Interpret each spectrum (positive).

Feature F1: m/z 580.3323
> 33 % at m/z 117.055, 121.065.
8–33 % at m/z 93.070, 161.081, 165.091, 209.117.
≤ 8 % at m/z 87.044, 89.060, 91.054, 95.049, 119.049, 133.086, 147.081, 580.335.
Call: [M+NH4]+ of C27H46O12; best candidate, uncertain: COC(=O)COCCOCCOCCOCCOCCOCCOCCOCCOCCOc1ccccc1. Class: Phenol ethers. RT = 8.2 min.
Annotated peaks: m/z 580.335 precursor; m/z 209.117 C12H17O3+; m/z 165.091 C10H13O2+; m/z 161.081 C7H13O4+; m/z 147.081 C10H11O+; m/z 121.065 C8H9O+; m/z 117.055 C5H9O3+; m/z 93.070 C7H9+; m/z 89.060 C4H9O2+; m/z 87.044 C4H7O2+
Structure candidates for C27H46O12 [M+NH4]+, most likely first: COC(=O)COCCOCCOCCOCCOCCOCCOCCOCCOCCOc1ccccc1: 57%; O=C(O)CCOCCOCCOCCOCCOCCOCCOCCOCCOCCOc1ccccc1: 6%; other: 37%

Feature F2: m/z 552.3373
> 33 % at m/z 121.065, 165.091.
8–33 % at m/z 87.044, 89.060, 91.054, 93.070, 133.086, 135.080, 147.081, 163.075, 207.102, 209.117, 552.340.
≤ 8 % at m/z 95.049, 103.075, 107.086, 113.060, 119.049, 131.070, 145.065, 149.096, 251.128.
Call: [M+NH4]+ of C26H46O11; a weak lead is OCCOCCOCCOCCOCCOCCOCCOCCOCCOCCOc1ccccc1 or something close to it. RT = 8.3 min.
Annotated peaks: m/z 552.340 precursor; m/z 251.128 C14H19O4+; m/z 209.117 C12H17O3+; m/z 207.102 C12H15O3+; m/z 165.091 C10H13O2+; m/z 163.075 C10H11O2+; m/z 149.096 C10H13O+; m/z 147.081 C10H11O+; m/z 145.065 C10H9O+; m/z 135.080 C9H11O+; m/z 133.086 C6H13O3+; m/z 131.070 C6H11O3+; m/z 121.065 C8H9O+; m/z 119.049 C8H7O+; m/z 113.060 C6H9O2+; m/z 107.086 C8H11+; m/z 103.075 C5H11O2+; m/z 95.049 C6H7O+; m/z 93.070 C7H9+; m/z 91.054 C7H7+; m/z 89.060 C4H9O2+; m/z 87.044 C4H7O2+
Structure candidates for C26H46O11 [M+NH4]+, most likely first: OCCOCCOCCOCCOCCOCCOCCOCCOCCOCCOc1ccccc1: 16%; other: 84%

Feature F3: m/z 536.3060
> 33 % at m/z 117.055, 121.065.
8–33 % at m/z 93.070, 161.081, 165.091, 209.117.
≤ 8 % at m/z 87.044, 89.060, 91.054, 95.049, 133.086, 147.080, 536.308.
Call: [M+NH4]+ of C25H42O11; best candidate, uncertain: COC(=O)COCCOCCOCCOCCOCCOCCOCCOCCOc1ccccc1. Class: Phenol ethers. RT = 8.2 min.
Annotated peaks: m/z 536.308 precursor; m/z 209.117 C12H17O3+; m/z 165.091 C10H13O2+; m/z 161.081 C7H13O4+; m/z 147.080 C10H11O+; m/z 121.065 C8H9O+; m/z 117.055 C5H9O3+; m/z 93.070 C7H9+; m/z 89.060 C4H9O2+; m/z 87.044 C4H7O2+
Structure candidates for C25H42O11 [M+NH4]+, most likely first: COC(=O)COCCOCCOCCOCCOCCOCCOCCOCCOc1ccccc1: 57%; O=C(O)CCOCCOCCOCCOCCOCCOCCOCCOCCOc1ccccc1: 8%; other: 35%

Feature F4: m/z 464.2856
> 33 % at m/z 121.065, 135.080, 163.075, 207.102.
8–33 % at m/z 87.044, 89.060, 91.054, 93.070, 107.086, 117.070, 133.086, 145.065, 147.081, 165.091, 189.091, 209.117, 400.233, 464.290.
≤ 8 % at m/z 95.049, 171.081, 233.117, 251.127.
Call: Ion formula probably C22H42NO9+. RT = 8.2 min.
Annotated peaks: m/z 464.290 precursor; m/z 400.233 C20H34NO7+; m/z 251.127 C14H19O4+; m/z 233.117 C14H17O3+; m/z 209.117 C12H17O3+; m/z 207.102 C12H15O3+; m/z 189.091 C12H13O2+; m/z 171.081 C12H11O+; m/z 165.091 C10H13O2+; m/z 163.075 C10H11O2+; m/z 147.081 C10H11O+; m/z 145.065 C10H9O+; m/z 135.080 C9H11O+; m/z 133.086 C6H13O3+; m/z 121.065 C8H9O+; m/z 117.070 C9H9+; m/z 107.086 C8H11+; m/z 95.049 C6H7O+; m/z 93.070 C7H9+; m/z 91.054 C7H7+; m/z 89.060 C4H9O2+; m/z 87.044 C4H7O2+

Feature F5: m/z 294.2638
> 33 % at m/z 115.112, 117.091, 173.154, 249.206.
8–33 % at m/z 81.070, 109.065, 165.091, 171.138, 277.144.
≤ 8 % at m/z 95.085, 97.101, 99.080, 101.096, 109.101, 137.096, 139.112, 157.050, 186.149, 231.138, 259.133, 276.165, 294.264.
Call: Ion C15H36NO4+, likely [M+NH4]+ of C15H32O4; structure open. RT = 8.2 min.
Annotated peaks: m/z 294.264 precursor; m/z 249.206 C13H29O4+; m/z 137.096 C9H13O+; m/z 117.091 C6H13O2+; m/z 115.112 C7H15O+; m/z 109.101 C8H13+; m/z 109.065 C7H9O+; m/z 101.096 C6H13O+; m/z 99.080 C6H11O+; m/z 97.101 C7H13+; m/z 81.070 C6H9+
Structure candidates for C15H32O4 [M+NH4]+, most likely first: 1-[2-[2-(2-ethoxypropoxy)propoxy]propoxy]butane, CCCCOCC(C)OCC(C)OCC(C)OCC: 11%; other: 89%

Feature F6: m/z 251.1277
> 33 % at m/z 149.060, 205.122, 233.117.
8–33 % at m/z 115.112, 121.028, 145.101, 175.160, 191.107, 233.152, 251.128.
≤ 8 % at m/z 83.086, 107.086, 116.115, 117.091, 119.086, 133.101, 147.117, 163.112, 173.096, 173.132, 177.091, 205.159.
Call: Ion C14H19O4+, likely [M+H]+ of C14H18O4; structure open. This scan alone may not settle the call. RT = 8.2 min.
Annotated peaks: m/z 251.128 precursor; m/z 233.117 C14H17O3+; m/z 205.122 C13H17O2+; m/z 191.107 C12H15O2+; m/z 177.091 C11H13O2+; m/z 173.132 C13H17+; m/z 173.096 C12H13O+; m/z 163.112 C11H15O+; m/z 149.060 C9H9O2+; m/z 147.117 C11H15+; m/z 145.101 C11H13+; m/z 133.101 C10H13+; m/z 121.028 C7H5O2+; m/z 119.086 C9H11+; m/z 117.091 C6H13O2+; m/z 115.112 C7H15O+; m/z 107.086 C8H11+; m/z 83.086 C6H11+

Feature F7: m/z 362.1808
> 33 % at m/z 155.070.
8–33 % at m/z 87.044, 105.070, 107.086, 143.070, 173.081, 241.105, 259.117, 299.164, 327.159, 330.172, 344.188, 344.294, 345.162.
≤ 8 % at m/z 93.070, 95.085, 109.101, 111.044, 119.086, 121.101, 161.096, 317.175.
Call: [M+NH4]+ of C16H24O8; best candidate, uncertain: CC1CC(=O)OC(C)CC(=O)OC(C)CC(=O)OC(C)CC(=O)O1. RT = 8.3 min.
Annotated peaks: m/z 259.117 C12H19O6+; m/z 173.081 C8H13O4+; m/z 161.096 C11H13O+; m/z 155.070 C8H11O3+; m/z 143.070 C7H11O3+; m/z 121.101 C9H13+; m/z 119.086 C9H11+; m/z 111.044 C6H7O2+; m/z 109.101 C8H13+; m/z 107.086 C8H11+; m/z 105.070 C8H9+; m/z 95.085 C7H11+; m/z 93.070 C7H9+; m/z 87.044 C4H7O2+
Structure candidates for C16H24O8 [M+NH4]+, most likely first: CC1CC(=O)OC(C)CC(=O)OC(C)CC(=O)OC(C)CC(=O)O1: 50%; other: 50%

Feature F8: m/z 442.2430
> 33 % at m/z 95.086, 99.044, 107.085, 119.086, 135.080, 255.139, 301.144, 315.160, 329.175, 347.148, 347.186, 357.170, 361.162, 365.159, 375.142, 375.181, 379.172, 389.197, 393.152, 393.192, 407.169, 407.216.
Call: Ion formula probably C22H36NO8+. RT = 8.2 min.
Annotated peaks: m/z 393.192 C21H29O7+; m/z 389.197 C22H29O6+; m/z 375.181 C21H27O6+; m/z 365.159 C19H25O7+; m/z 357.170 C21H25O5+; m/z 347.186 C20H27O5+; m/z 347.148 C19H23O6+; m/z 329.175 C20H25O4+; m/z 315.160 C19H23O4+; m/z 135.080 C9H11O+; m/z 119.086 C9H11+; m/z 107.085 C8H11+; m/z 99.044 C5H7O2+; m/z 95.086 C7H11+

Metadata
Source given for the study: environmental samples
Mass spectrometer: Q Exactive
Study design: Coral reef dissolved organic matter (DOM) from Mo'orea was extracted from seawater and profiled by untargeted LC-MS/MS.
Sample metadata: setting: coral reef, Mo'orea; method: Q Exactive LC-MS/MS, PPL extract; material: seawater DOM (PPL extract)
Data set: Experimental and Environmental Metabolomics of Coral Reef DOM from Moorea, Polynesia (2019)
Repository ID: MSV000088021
